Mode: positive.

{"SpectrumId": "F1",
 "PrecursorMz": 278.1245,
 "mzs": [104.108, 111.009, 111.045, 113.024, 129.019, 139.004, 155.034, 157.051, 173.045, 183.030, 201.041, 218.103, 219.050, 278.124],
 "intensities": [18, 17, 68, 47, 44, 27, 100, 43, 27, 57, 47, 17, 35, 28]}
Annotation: Best ion formula, uncertain: C11H20NO7+. Eluted at 0.3 min.
Peak assignments: 278.124 = C11H20NO7+ (precursor); 219.050 = C8H11O7+ (C3H9N lost); 218.103 = C9H16NO5+ (C2H4O2 lost); 201.041 = C8H9O6+ (C3H11NO lost); 183.030 = C8H7O5+ (C3H13NO2 lost); 173.045 = C7H9O5+ (C4H11NO2 lost); 157.051 = C7H9O4+ (C4H11NO3 lost); 129.019 = C5H5O4+ (C6H15NO3 lost); 113.024 = C5H5O3+ (C6H15NO4 lost); 111.045 = C6H7O2+ (C5H13NO5 lost); 111.009 = C5H3O3+ (C6H17NO4 lost); 104.108 = C5H14NO+ (C6H6O6 lost)

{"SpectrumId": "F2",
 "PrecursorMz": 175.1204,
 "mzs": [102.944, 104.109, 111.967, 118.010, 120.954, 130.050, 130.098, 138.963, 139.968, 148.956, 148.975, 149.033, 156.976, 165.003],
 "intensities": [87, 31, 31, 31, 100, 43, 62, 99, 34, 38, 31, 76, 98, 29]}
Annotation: Mass differences fit CH3NO to 130.098. No confident formula. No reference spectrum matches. Eluted at 0.3 min.

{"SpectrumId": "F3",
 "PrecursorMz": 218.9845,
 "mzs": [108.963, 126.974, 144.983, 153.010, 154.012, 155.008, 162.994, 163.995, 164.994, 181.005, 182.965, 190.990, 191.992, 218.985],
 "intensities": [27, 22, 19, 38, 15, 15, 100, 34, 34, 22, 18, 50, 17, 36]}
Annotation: Best ion formula, uncertain: C11H4ClO3+. Much of the strong signal is not assigned to this ion. Eluted at 0.3 min.

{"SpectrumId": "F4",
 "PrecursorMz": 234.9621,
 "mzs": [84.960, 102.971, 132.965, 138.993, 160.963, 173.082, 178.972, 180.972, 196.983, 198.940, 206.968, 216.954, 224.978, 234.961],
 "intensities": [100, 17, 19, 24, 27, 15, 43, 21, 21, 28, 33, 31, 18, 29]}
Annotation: Best ion formula, uncertain: C5H5ClNaO7+. A better scan would help confirm this. Much of the strong signal is not assigned to this ion. Eluted at 0.3 min.

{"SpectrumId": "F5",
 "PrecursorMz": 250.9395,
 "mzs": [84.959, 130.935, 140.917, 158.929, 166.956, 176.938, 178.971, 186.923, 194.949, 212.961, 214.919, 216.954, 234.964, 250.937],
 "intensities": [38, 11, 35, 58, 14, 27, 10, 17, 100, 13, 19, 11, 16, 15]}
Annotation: Reads as inorganic or metal-containing ion. Eluted at 0.4 min.

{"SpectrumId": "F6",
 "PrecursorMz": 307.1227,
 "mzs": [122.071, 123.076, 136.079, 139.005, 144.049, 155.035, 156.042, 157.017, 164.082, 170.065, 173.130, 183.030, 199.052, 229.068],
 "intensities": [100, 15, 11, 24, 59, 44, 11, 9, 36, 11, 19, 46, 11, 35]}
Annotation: Likely formula C14H18N4O2S ([M+H]+, ion C14H19N4O2S+). A better scan would help confirm this. Eluted at 0.7 min.
Peak assignments: 199.052 = C11H7N2O2+ (C3H12N2S lost); 164.082 = C8H10N3O+ (C6H9NOS lost); 144.049 = C6H10NOS+ (C8H9N3O lost); 136.079 = C5H14NOS+ (C9H5N3O lost); 122.071 = C6H8N3+ (C8H11NO2S lost)
Chance of each structure for C14H19N4O2S [M]+: CC(=O)OCCc1sc[n+](Cc2cnc(C)nc2N)c1C 6%; CC(=O)Nc1ccc(C[n+]2csc(CCO)c2C)c(N)n1 5%; not listed 89%

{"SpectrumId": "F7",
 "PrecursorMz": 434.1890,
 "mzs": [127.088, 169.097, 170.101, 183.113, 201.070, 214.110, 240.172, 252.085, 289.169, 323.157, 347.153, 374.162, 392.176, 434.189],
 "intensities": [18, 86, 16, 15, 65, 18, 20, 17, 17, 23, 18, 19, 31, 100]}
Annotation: Likely formula C17H31N5O4S2 ([M+H]+, ion C17H32N5O4S2+). A better scan would help confirm this. Eluted at 0.7 min.
Peak assignments: 434.189 = C17H32N5O4S2+ (precursor); 347.153 = C17H23N4O2S+ (H9NO2S lost); 323.157 = C12H27N4O2S2+ (C5H5NO2 lost); 289.169 = C12H25N4O2S+ (C5H7NO2S lost); 240.172 = C12H22N3O2+ (C5H10N2O2S2 lost); 214.110 = C11H12N5+; 183.113 = C9H15N2O2+; 169.097 = C8H13N2O2+; 127.088 = C6H11N2O+

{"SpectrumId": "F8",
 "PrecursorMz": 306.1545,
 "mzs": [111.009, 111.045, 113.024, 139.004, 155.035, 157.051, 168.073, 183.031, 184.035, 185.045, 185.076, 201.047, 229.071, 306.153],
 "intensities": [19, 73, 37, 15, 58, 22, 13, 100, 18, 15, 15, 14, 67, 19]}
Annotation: Best ion formula, uncertain: C13H24NO7+. Eluted at 0.7 min.
Peak assignments: 306.153 = C13H24NO7+ (precursor); 229.071 = C10H13O6+ (C3H11NO lost); 155.035 = C7H7O4+ (C6H17NO3 lost); 113.024 = C5H5O3+ (C8H19NO4 lost); 111.045 = C6H7O2+ (C7H17NO5 lost); 111.009 = C5H3O3+ (C8H21NO4 lost)

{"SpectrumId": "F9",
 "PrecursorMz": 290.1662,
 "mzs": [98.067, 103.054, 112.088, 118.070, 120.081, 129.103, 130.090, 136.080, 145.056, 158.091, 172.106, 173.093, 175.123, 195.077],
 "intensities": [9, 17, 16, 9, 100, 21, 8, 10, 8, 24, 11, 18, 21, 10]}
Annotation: Ranked ion formulas (unconfirmed): C16H21FN3O+ (score 0.91, explains 52%). If right, neutral C16H20FN3O, [M+H]+. If C16H21FN3O+: fragment formulas: 129.103 C6H13N2O+, 120.081 C8H10N+, 112.088 C5H10N3+, 103.054 C8H7+. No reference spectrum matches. Eluted at 1.6 min.

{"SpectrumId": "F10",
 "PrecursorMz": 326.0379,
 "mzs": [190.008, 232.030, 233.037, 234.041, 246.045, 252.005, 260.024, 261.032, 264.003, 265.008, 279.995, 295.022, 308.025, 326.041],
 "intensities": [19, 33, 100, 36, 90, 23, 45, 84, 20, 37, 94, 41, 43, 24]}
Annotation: Likely Urothion, CSc1c(C(O)CO)sc2nc3nc(N)[nH]c(=O)c3nc12 (C11H11N5O3S2, [M+H]+). Eluted at 1.6 min.
Peak assignments: 326.041 = C11H12N5O3S2+ (precursor); 279.995 = C9H6N5O2S2+ (C2H6O lost); 260.024 = C10H6N5O2S+ (CH6OS lost); 246.045 = C10H8N5OS+ (CH4O2S lost); 232.030 = C9H6N5OS+ (C2H6O2S lost)
Chance of each structure for C11H11N5O3S2 [M+H]+: Urothion, CSc1c(C(O)CO)sc2nc3nc(N)[nH]c(=O)c3nc12 77%; not listed 23%

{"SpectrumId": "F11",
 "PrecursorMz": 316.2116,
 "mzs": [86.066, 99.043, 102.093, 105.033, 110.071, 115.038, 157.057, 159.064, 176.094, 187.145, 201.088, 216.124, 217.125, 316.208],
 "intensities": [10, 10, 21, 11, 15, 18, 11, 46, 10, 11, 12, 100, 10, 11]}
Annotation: The ion is C16H30NO5+. A better scan would help confirm this. Eluted at 1.6 min.

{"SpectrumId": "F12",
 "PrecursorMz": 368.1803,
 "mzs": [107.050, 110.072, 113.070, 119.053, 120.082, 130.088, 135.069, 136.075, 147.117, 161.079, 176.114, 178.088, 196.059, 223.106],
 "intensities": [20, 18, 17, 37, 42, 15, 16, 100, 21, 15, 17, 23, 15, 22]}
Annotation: Likely formula C17H25N3O6 ([M+H]+, ion C17H26N3O6+). A better scan would help confirm this. Eluted at 1.7 min.
Peak assignments: 178.088 = C10H12NO2+ (C7H14N2O4 lost); 147.117 = C11H15+; 136.075 = C8H10NO+; 120.082 = C8H10N+; 113.070 = C5H9N2O+; 110.072 = C5H8N3+; 107.050 = C7H7O+
Chance of each structure for C17H25N3O6 [M+H]+: Tyr-Ser-Val, CC(C)C(NC(=O)C(CO)NC(=O)C(N)Cc1ccc(O)cc1)C(=O)O 25%; Ser-Tyr-Val, CC(C)C(NC(=O)C(Cc1ccc(O)cc1)NC(=O)C(N)CO)C(=O)O 8%; not listed 67%

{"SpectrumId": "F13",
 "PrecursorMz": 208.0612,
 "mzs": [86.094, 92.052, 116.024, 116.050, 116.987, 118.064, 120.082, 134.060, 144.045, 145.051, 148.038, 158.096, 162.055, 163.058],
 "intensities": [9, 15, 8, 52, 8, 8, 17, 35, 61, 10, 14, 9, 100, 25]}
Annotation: The ion is C10H10NO4+. A better scan would help confirm this. Eluted at 1.7 min.
Peak assignments: 162.055 = C9H8NO2+ (CH2O2 lost); 144.045 = C9H6NO+ (CH2O2 + H2O lost); 134.060 = C8H8NO+ (C2H2O3 lost); 120.082 = C8H10N+ (C2O4 lost); 116.050 = C8H6N+ (C2H4O4 lost)

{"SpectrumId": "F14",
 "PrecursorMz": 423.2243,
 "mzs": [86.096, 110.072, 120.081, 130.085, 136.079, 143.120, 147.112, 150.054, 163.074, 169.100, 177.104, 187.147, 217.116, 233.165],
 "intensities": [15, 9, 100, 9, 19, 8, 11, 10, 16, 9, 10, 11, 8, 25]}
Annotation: Best ion formula, uncertain: C20H31N4O6+. Eluted at 1.7 min.
Peak assignments: 233.165 = C14H21N2O+ (C6H10N2O5 lost); 147.112 = C6H15N2O2+; 120.081 = C8H10N+; 110.072 = C5H8N3+; 86.096 = C5H12N+

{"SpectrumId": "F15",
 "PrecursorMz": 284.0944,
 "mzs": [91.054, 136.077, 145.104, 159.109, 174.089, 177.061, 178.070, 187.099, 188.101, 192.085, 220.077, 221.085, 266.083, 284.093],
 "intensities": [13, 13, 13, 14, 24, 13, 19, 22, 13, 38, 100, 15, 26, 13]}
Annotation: Likely formula C13H17NO4S ([M+H]+, ion C13H18NO4S+). A better scan would help confirm this. Eluted at 1.8 min.
Peak assignments: 284.093 = C13H18NO4S+ (precursor); 266.083 = C13H16NO3S+ (H2O lost); 192.085 = C11H14NS+ (C2H4O4 lost); 178.070 = C10H12NS+ (C3H6O4 lost); 136.077 = C8H10NO+ (C5H8O3S lost); 91.054 = C7H7+ (C6H11NO4S lost)

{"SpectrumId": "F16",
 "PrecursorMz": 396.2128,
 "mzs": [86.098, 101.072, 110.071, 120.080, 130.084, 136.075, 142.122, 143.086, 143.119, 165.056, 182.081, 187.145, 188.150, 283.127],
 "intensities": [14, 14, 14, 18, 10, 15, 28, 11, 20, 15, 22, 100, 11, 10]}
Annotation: Best ion formula, uncertain: C19H30N3O6+. Eluted at 1.8 min.
Peak assignments: 187.145 = C9H19N2O2+; 182.081 = C9H12NO3+; 165.056 = C9H9O3+; 143.119 = C7H15N2O+; 143.086 = C11H11+; 136.075 = C8H10NO+; 120.080 = C8H10N+; 110.071 = C5H8N3+; 101.072 = C4H9N2O+; 86.098 = C5H12N+
Chance of each structure for C19H29N3O6 [M+H]+: Thr-Ile-Tyr, CCC(C)C(NC(=O)C(N)C(C)O)C(=O)NC(Cc1ccc(O)cc1)C(=O)O 16%; Thr-Leu-Tyr, CC(C)CC(NC(=O)C(N)C(C)O)C(=O)NC(Cc1ccc(O)cc1)C(=O)O 7%; Leu-Thr-Tyr, CC(C)CC(N)C(=O)NC(C(=O)NC(Cc1ccc(O)cc1)C(=O)O)C(C)O 3%; not listed 74%

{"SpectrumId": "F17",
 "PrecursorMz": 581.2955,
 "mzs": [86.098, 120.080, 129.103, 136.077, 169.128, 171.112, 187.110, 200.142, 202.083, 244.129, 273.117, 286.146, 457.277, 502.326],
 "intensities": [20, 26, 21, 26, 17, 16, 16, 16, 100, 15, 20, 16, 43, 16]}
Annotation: Low-mass fragments fit 136.077 C8H10NO+. Possible markers: 136.077 (tyrosine immonium). No confident formula. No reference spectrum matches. Eluted at 1.8 min.

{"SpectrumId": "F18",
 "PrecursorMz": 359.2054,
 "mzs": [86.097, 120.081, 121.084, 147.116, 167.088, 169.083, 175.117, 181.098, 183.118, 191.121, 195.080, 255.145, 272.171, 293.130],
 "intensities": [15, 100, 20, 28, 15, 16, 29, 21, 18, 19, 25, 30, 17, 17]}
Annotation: Low-mass fragments fit 120.081 C8H10N+, 86.097 C5H12N+. Possible markers: 120.081 (phenylalanine immonium), 86.097 (leucine or isoleucine immonium). No confident formula. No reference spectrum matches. Eluted at 1.9 min.

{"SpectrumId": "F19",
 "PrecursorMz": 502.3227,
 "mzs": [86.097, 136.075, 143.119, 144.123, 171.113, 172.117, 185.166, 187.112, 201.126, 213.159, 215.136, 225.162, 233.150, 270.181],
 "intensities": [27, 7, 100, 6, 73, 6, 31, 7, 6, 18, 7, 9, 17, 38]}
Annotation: Likely formula C23H43N5O7 ([M+H]+, ion C23H44N5O7+). Eluted at 1.9 min.
Peak assignments: 270.181 = C13H24N3O3+; 233.150 = C10H21N2O4+; 225.162 = C12H21N2O2+; 187.112 = C13H15O+; 185.166 = C10H21N2O+; 171.113 = C8H15N2O2+; 143.119 = C7H15N2O+; 136.075 = C8H10NO+; 86.097 = C5H12N+

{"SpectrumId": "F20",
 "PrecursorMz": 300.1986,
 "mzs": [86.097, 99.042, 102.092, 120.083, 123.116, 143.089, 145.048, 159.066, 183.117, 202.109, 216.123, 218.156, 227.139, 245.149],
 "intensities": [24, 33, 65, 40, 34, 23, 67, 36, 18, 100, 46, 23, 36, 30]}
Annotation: Low-mass fragments fit 86.097 C5H12N+. Possible markers: 86.097 (leucine or isoleucine immonium). No confident formula. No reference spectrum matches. Eluted at 1.9 min.

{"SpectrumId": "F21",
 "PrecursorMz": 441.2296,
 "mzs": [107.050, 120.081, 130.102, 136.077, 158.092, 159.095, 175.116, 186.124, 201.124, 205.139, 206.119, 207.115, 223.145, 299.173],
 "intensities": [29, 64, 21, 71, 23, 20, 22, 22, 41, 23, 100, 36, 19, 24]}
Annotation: Low-mass fragments fit 136.077 C8H10NO+, 120.081 C8H10N+. Possible markers: 136.077 (tyrosine immonium), 120.081 (phenylalanine immonium). No confident formula. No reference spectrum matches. Eluted at 1.9 min.

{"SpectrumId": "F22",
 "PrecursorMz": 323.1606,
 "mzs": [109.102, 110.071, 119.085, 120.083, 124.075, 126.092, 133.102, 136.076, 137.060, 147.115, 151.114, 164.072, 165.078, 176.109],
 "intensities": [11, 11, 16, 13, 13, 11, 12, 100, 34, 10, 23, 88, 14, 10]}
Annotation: Likely formula C16H22N2O5 ([M+H]+, ion C16H23N2O5+). A better scan would help confirm this. Eluted at 2.0 min.
Peak assignments: 164.072 = C9H10NO2+ (C7H13NO3 lost); 137.060 = C8H9O2+ (C8H14N2O3 lost); 136.076 = C8H10NO+ (C8H13NO4 lost); 133.102 = C10H13+ (C6H10N2O5 lost); 126.092 = C7H12NO+ (C9H11NO4 lost); 124.075 = C7H10NO+ (C9H13NO4 lost); 119.085 = C9H11+; 109.102 = C8H13+

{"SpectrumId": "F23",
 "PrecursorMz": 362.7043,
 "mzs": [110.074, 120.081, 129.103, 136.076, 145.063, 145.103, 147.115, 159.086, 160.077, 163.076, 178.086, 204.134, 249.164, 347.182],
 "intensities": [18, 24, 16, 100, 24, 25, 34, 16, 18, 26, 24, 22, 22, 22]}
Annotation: Low-mass fragments fit 145.103 C11H13+, 120.081 C8H10N+. Possible markers: 120.081 (phenylalanine immonium). No confident formula. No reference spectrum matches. Eluted at 2.0 min.

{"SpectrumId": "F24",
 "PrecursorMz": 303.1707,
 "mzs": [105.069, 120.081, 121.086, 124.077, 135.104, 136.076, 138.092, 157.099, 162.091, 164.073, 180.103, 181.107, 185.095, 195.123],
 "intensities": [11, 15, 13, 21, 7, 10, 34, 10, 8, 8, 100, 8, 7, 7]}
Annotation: Best ion formula, uncertain: C17H23N2O3+. Eluted at 2.0 min.
Peak assignments: 185.095 = C13H13O+ (C4H10N2O2 lost); 180.103 = C10H14NO2+ (C7H9NO lost); 162.091 = C10H12NO+ (C7H11NO2 lost); 157.099 = C7H13N2O2+ (C10H10O lost); 138.092 = C8H12NO+ (C9H11NO2 lost); 136.076 = C8H10NO+ (C9H13NO2 lost); 124.077 = C7H10NO+ (C10H13NO2 lost); 121.086 = C5H13O3+ (C12H10N2 lost); 120.081 = C8H10N+ (C9H13NO3 lost); 105.069 = C8H9+ (C9H14N2O3 lost)

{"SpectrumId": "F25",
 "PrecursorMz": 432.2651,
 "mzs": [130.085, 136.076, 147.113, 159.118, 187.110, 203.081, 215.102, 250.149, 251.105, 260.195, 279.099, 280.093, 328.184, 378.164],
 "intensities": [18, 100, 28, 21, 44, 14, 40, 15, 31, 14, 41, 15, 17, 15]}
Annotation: Low-mass fragments fit 159.118 C12H15+. No confident formula. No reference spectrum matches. Eluted at 2.0 min.

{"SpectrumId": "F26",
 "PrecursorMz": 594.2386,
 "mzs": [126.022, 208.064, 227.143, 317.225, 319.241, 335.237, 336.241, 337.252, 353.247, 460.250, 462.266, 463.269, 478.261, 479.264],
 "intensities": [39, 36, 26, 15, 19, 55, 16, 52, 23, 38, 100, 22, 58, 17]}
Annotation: Best ion formula, uncertain: C26H44NO10S2+. Likely class: Steroids and steroid derivatives. Eluted at 2.0 min.
Peak assignments: 353.247 = C24H33O2+; 337.252 = C24H33O+; 335.237 = C24H31O+; 319.241 = C24H31+; 317.225 = C24H29+; 227.143 = C16H19O+; 208.064 = C7H14NO4S+; 126.022 = C2H8NO3S+
Chance of each structure for C26H43NO10S2 [M+H]+: CC(CCC(=O)NCCS(=O)(=O)O)C1CCC2C3C(O)C=C4CC(OS(=O)(=O)O)CCC4(C)C3CC(O)C12C 30%; not listed 70%

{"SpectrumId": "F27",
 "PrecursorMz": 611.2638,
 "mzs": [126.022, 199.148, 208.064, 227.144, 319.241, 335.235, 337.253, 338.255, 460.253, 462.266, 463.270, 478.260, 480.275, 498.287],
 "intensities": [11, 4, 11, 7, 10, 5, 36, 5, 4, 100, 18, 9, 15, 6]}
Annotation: Likely formula C26H43NO10S2 ([M+NH4]+, ion C26H47N2O10S2+). A better scan would help confirm this. Eluted at 2.1 min.
Peak assignments: 227.144 = C16H19O+; 208.064 = C7H14NO4S+; 126.022 = C2H8NO3S+

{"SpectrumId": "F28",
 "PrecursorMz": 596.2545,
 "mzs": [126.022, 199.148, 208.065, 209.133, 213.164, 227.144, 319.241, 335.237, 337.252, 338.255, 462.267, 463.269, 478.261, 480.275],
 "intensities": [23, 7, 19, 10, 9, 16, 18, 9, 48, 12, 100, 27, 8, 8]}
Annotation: [M+H]+ of C26H45NO10S2; a weak lead is 3-Sulfocholyltaurine, CC(CCC(=O)NCCS(=O)(=O)O)C1CCC2C3C(O)CC4CC(OS(=O)(=O)O)CCC4(C)C3CC(O)C12C or something close to it. Likely class: Steroids and steroid derivatives. Eluted at 2.1 min.
Peak assignments: 337.252 = C24H33O+; 335.237 = C24H31O+; 319.241 = C24H31+; 227.144 = C16H19O+; 213.164 = C16H21+; 209.133 = C16H17+; 208.065 = C7H14NO4S+; 199.148 = C15H19+; 126.022 = C2H8NO3S+
Chance of each structure for C26H45NO10S2 [M+H]+: 3-Sulfocholyltaurine, CC(CCC(=O)NCCS(=O)(=O)O)C1CCC2C3C(O)CC4CC(OS(=O)(=O)O)CCC4(C)C3CC(O)C12C 40%; CC(CCC(=O)NCCS(=O)(=O)O)C1CCC2C3C(OS(=O)(=O)O)CC4CC(O)CCC4(C)C3CC(O)C12C 13%; CC(CCC(=O)NCCS(=O)(=O)O)C1CCC2C3C(OS(=O)(=O)O)C(O)C4CC(O)CCC4(C)C3CCC12C 6%; not listed 41%

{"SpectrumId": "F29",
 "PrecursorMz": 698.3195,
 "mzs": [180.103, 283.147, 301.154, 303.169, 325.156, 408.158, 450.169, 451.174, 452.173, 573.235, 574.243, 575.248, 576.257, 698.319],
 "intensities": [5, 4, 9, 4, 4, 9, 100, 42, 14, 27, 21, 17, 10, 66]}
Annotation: Likely formula C35H47N5O8S ([M+H]+, ion C35H48N5O8S+). Eluted at 2.1 min.
Peak assignments: 698.319 = C35H48N5O8S+ (precursor); 574.243 = C33H36NO8+ (C2H12N4S lost); 180.103 = C10H14NO2+
Chance of each structure for C35H47N5O8S [M+H]+: C=CC1=C(C)C(Cc2[nH]c(Cc3[nH]c(CC4NC(=O)C(CC)=C4C)c(C)c3CCC(=O)O)c(CCC(=O)NCCS(=O)(=O)O)c2C)NC1=O (in silico) 15%; not listed 85%

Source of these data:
Sample origin: Mus musculus
Acquired on: impact
Study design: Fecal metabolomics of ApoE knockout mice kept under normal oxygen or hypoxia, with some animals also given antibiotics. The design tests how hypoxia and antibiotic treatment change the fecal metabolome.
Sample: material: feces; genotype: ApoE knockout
Title: ApoE-Knockout Mice Hypoxia Antibiotics
